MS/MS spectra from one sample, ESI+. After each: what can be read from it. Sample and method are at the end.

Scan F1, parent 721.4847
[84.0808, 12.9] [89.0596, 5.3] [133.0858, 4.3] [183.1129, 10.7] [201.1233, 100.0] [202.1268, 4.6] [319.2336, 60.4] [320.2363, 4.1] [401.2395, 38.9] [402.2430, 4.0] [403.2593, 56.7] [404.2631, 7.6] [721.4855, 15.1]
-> Small ions: 89.0596 C4H9O2+, 84.0808 C5H10N+. No confident formula. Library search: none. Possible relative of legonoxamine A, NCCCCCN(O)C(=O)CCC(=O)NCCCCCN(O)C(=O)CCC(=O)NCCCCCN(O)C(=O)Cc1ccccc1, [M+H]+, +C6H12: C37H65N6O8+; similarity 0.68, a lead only. Retention 9.2 min.

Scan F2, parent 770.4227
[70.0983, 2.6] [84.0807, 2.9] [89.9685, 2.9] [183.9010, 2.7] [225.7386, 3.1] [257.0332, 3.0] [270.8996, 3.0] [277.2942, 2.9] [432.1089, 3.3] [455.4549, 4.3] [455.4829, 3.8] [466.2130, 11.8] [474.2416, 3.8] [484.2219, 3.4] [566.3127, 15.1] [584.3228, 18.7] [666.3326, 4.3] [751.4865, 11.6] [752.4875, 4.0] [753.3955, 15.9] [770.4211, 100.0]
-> Precursor loses NH3 to 753.3955. Small ions: 84.0807 C5H10N+. No confident formula. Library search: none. Retention 8.7 min.

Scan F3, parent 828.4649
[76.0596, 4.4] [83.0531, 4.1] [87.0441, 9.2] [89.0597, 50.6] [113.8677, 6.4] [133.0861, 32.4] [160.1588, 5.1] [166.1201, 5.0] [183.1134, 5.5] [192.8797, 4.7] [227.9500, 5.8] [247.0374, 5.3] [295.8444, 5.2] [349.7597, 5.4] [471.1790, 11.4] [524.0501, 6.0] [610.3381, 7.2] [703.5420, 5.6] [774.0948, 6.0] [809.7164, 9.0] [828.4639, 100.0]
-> Small ions: 133.0861 C6H13O3+, 89.0597 C4H9O2+, 87.0441 C4H7O2+. No confident formula. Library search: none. Retention 8.8 min.

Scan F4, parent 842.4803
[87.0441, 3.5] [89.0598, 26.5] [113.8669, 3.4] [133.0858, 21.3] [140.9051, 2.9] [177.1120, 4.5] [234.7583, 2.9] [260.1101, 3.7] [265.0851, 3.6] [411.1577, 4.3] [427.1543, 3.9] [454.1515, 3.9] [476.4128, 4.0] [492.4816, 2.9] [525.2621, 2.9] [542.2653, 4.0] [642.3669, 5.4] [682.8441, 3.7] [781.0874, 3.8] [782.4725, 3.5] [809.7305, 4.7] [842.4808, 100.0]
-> Small ions: 133.0858 C6H13O3+, 89.0598 C4H9O2+, 87.0441 C4H7O2+. No confident formula. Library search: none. Retention 8.8 min.

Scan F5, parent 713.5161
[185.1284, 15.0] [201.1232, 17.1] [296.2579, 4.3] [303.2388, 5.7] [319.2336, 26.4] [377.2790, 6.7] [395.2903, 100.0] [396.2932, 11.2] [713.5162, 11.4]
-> No confident formula. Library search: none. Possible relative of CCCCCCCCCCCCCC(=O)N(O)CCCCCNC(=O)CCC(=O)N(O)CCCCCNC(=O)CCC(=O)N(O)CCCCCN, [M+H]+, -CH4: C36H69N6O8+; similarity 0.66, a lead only. Retention 8.8 min.

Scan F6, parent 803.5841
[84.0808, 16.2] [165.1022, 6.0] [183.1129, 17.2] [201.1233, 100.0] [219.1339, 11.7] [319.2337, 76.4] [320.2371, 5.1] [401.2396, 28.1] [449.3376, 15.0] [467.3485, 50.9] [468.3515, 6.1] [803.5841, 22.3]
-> Small ions: 165.1022 C9H13N2O+, 84.0808 C5H10N+. No confident formula. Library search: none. Retention 9.1 min.

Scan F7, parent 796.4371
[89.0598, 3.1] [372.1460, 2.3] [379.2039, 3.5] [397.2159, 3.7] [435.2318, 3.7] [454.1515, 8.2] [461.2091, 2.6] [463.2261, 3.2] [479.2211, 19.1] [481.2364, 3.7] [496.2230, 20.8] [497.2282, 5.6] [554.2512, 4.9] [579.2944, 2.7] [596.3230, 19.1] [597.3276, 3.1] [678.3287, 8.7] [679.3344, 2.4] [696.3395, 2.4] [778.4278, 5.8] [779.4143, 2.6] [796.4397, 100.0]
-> Precursor loses H2O to 778.4278. Small ions: 89.0598 C4H9O2+. No confident formula. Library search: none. Retention 9.0 min.

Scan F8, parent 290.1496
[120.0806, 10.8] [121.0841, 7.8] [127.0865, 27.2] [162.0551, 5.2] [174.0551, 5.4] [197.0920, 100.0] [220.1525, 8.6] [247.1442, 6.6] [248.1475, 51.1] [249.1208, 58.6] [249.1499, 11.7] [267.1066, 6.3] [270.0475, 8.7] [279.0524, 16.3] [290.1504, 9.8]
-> Small ions: 127.0865 C6H11N2O+, 120.0806 C8H10N+. No confident formula. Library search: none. Retention 8.5 min.

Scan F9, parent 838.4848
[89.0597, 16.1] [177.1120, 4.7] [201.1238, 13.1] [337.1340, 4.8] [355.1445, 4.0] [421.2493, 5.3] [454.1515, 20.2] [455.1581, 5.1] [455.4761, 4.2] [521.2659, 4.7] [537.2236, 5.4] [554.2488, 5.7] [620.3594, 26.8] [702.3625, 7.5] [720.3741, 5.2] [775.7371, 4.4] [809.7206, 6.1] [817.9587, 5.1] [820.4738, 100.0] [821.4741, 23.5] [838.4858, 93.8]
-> Precursor loses H2O to 820.4738. Small ions: 89.0597 C4H9O2+. No confident formula. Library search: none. Retention 9.3 min.

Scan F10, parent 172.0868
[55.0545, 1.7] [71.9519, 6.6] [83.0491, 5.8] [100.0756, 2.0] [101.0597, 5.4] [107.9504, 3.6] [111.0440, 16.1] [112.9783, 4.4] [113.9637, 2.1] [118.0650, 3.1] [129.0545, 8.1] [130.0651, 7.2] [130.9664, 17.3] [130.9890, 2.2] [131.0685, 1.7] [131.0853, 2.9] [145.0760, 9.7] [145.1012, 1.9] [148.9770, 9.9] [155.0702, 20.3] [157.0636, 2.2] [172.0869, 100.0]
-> Precursor loses HCN to 145.0760. Small ions: 145.0760 C9H9N2+, 130.0651 C9H8N+, 118.0650 C8H8N+. No confident formula. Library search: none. Retention 8.5 min.

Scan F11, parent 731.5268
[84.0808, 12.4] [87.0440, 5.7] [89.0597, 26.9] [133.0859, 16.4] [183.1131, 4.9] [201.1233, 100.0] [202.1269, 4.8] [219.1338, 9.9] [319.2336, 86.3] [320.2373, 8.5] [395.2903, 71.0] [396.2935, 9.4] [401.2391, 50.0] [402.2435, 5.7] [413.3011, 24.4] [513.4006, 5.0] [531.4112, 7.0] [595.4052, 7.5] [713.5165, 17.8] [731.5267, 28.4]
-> Precursor loses H2O to 713.5165. Fragment formulas: 319.2336 C14H31N4O4+, 201.1233 C9H17N2O3+. Tentative composition C36H71N6O9+. Retention 8.7 min.

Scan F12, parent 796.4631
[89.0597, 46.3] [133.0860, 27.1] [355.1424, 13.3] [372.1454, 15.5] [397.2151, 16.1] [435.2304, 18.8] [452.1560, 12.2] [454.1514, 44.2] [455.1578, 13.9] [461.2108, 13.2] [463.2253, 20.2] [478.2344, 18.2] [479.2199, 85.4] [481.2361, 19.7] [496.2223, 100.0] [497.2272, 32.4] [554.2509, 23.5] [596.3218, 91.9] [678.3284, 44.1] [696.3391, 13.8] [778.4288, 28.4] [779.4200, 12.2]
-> Small ions: 133.0860 C6H13O3+, 89.0597 C4H9O2+. No confident formula. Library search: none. Retention 8.9 min.

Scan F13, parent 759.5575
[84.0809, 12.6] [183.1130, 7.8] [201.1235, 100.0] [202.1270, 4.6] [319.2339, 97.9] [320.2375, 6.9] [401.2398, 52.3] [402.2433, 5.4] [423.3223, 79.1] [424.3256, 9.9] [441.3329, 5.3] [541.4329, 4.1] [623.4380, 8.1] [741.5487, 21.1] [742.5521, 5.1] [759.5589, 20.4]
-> Precursor loses H2O to 741.5487. Small ions: 84.0809 C5H10N+. No confident formula. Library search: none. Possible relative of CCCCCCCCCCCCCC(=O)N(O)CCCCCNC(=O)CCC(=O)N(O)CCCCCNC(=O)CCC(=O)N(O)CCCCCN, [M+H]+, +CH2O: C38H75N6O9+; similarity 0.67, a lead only. Retention 9.0 min.

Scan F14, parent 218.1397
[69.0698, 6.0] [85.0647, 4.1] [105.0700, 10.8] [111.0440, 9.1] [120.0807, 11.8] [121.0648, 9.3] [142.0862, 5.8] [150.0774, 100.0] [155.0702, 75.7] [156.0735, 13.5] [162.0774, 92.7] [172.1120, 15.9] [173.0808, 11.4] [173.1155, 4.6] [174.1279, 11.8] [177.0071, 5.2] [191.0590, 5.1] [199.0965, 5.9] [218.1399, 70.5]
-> Precursor loses C4H8 to 162.0774, C5H8 to 150.0774. Fragments: 162.0774 C7H8N5+, 150.0774 C6H8N5+. C11H16N5+; most likely C11H15N5 as [M+H]+. No structure assigned. Retention 8.3 min.
Candidates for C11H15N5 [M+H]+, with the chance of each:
- 9-methyl-N-(3-methylbut-2-enyl)purin-6-amine, CC(C)=CCNc1ncnc2c1ncn2C: 0.40
- CC(C)=CCNc1ncnc2c1cnn2C: 0.11
- 7-methyl-N-(3-methylbut-2-enyl)purin-6-amine, CC(C)=CCNc1ncnc2ncn(C)c12: 0.05
- N-methyl-N-(3-methylbut-2-enyl)-7H-purin-6-amine, CC(C)=CCN(C)c1ncnc2nc[nH]c12: 0.03
- not listed: 0.41

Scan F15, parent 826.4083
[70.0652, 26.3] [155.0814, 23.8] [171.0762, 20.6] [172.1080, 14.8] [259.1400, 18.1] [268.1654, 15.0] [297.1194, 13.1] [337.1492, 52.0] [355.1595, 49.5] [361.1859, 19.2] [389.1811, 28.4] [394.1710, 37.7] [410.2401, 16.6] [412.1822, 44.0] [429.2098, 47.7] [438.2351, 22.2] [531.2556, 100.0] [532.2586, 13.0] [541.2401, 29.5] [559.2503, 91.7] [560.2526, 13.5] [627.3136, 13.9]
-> Small ions: 171.0762 C7H11N2O3+, 155.0814 C7H11N2O2+, 70.0652 C4H8N+. No confident formula. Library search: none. Retention 8.7 min.

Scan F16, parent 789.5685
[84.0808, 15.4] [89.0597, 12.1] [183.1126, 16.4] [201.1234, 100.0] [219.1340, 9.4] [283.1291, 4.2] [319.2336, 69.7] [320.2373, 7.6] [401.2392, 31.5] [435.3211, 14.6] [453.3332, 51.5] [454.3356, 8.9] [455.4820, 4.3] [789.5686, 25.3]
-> Small ions: 89.0597 C4H9O2+, 84.0808 C5H10N+. No confident formula. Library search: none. Retention 9.0 min.

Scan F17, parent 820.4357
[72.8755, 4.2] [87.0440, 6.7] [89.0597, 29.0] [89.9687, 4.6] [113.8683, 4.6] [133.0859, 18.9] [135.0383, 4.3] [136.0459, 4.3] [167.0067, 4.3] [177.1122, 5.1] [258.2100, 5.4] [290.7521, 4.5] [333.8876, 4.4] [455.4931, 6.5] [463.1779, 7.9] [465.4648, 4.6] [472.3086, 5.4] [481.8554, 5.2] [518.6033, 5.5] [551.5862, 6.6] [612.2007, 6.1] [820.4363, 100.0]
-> Small ions: 133.0859 C6H13O3+, 89.0597 C4H9O2+, 87.0440 C4H7O2+. No confident formula. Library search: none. Retention 8.9 min.

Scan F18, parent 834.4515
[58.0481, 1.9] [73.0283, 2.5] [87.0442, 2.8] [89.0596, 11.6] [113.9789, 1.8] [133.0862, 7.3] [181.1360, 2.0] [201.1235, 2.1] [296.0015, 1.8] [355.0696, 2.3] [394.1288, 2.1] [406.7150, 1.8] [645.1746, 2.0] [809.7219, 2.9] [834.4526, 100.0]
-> Small ions: 133.0862 C6H13O3+, 89.0596 C4H9O2+, 87.0442 C4H7O2+. No confident formula. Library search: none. Retention 9.1 min.

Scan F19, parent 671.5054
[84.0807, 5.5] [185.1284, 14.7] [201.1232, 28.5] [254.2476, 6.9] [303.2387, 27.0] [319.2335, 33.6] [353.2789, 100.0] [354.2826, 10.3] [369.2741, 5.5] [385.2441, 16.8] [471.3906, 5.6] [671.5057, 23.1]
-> Small ions: 84.0807 C5H10N+. No confident formula. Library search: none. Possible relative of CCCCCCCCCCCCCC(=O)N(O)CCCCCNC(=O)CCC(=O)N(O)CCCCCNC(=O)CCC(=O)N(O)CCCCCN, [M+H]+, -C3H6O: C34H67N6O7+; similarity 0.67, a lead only. Retention 9.3 min.

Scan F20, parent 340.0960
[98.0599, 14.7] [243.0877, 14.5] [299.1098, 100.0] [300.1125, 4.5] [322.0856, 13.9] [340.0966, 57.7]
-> Precursor loses H2O to 322.0856. Small ions: 98.0599 C5H8NO+. No confident formula. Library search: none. Retention 7.9 min.

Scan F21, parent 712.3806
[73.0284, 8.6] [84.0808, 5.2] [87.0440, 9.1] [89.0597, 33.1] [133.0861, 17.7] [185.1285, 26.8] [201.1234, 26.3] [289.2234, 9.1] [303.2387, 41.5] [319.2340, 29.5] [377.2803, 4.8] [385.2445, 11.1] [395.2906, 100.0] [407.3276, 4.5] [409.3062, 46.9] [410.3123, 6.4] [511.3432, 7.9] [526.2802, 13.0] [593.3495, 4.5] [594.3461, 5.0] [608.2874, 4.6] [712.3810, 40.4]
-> Small ions: 133.0861 C6H13O3+, 89.0597 C4H9O2+, 87.0440 C4H7O2+. No confident formula. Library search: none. Retention 9.1 min.

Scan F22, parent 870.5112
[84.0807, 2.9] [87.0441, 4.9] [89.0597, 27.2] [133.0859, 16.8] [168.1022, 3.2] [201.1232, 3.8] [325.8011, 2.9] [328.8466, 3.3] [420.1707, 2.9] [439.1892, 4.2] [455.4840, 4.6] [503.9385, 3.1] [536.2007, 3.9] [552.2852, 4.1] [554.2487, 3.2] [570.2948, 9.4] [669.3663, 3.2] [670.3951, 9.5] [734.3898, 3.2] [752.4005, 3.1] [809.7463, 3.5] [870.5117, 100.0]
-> Small ions: 133.0859 C6H13O3+, 89.0597 C4H9O2+, 87.0441 C4H7O2+. No confident formula. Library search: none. Retention 9.2 min.

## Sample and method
Organism or sample type: Micromonospora chokoriensis
Acquired on: Q Exactive
Preparation in this study: Bligh and Dyer liquid-liquid extraction of agar-grown cultures; dried lower layer reconstituted in methanol; LC-MS/MS on Q Exactive.
Method: Q Exactive
Medium: A1 agar
Extract: Bligh and Dyer extraction, lower layer, methanol reconstituted
Data set: Micromonospora DesFerrioxamines
Accession: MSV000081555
